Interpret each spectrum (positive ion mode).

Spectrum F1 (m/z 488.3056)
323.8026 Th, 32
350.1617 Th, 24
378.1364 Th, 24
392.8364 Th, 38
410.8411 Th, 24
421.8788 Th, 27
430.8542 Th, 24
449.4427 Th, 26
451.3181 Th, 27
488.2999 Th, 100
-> Tentative composition C26H43NNaO6+. This ion alone may not settle the call. Some main peaks are unassigned, so the spectrum may be mixed. tR 266 s.

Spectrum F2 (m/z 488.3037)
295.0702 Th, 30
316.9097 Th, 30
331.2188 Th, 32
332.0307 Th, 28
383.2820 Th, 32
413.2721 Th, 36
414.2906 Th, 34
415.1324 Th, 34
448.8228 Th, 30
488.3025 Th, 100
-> Tentative composition C26H43NNaO6+. This ion alone may not settle the call. Some main peaks are unassigned, so the spectrum may be mixed. tR 267 s.

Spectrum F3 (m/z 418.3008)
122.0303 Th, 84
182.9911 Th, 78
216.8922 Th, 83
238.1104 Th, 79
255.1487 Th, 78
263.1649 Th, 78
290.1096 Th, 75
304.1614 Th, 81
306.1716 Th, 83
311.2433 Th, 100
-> Tentative composition C25H40NO4+. This scan alone may not settle the call. tR 499 s.

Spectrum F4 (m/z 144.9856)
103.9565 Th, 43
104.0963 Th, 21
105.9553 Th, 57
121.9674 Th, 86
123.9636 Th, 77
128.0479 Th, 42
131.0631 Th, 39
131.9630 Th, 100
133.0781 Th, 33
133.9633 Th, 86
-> Likely inorganic or metal-containing ion. Confidence 0.80. tR 602 s.

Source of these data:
Listed for the study as a whole: Acropora, Porites
Mass spectrometer: maXis
Study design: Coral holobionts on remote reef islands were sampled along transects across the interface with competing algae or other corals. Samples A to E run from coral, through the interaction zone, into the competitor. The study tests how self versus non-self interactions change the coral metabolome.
Sample: material: coral or algae tissue disc; setting: Vostok island; extract: 70% methanol; transect sample: B; method: maXis qTOF positive mode
Study: Southern Line Islands Coral Interactions metabolome
